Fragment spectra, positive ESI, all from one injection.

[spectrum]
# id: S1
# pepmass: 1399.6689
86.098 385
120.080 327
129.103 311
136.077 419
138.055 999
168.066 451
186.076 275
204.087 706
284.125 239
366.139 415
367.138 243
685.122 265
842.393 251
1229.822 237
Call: Low-mass fragments fit 86.098 C5H12N+. Formula: undetermined. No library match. It comes off at 4.9 min.

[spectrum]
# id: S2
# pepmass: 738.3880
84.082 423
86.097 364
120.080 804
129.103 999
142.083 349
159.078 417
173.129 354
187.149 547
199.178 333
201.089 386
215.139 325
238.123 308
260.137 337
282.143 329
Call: Low-mass fragments fit 86.097 C5H12N+, 84.082 C5H10N+. Formula: undetermined. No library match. It comes off at 4.5 min.

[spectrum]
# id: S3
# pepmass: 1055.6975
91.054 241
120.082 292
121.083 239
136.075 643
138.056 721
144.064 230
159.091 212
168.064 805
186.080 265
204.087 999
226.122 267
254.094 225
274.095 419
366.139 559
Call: Low-mass fragments fit 120.082 C8H10N+. Formula: undetermined. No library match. It comes off at 4.9 min.

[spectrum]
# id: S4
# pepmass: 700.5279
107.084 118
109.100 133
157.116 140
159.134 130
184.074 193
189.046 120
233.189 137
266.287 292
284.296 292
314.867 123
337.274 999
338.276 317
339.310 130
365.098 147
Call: Fragment formulas: 337.274 C21H37O3+, 284.296 C18H38NO+, 266.287 C18H36N+, 233.189 C16H25O+, 109.100 C8H13+, 107.084 C8H11+. Best ion formula, uncertain: C39H75NO7P+. Estimated probability 0.75. It comes off at 9.8 min.

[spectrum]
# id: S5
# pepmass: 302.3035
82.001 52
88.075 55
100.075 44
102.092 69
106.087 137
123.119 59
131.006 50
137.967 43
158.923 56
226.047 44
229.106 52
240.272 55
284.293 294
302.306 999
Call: Neutral losses: H2O to 284.293. Assigned ions: 284.293 C18H38NO+, 106.087 C4H12NO2+, 102.092 C5H12NO+, 88.075 C4H10NO+. Best ion formula, uncertain: C18H40NO2+. It comes off at 5.8 min.

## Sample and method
MS platform: maXis
Method: RPLC positive mode, maXis impact HD
Run type: blank
Study: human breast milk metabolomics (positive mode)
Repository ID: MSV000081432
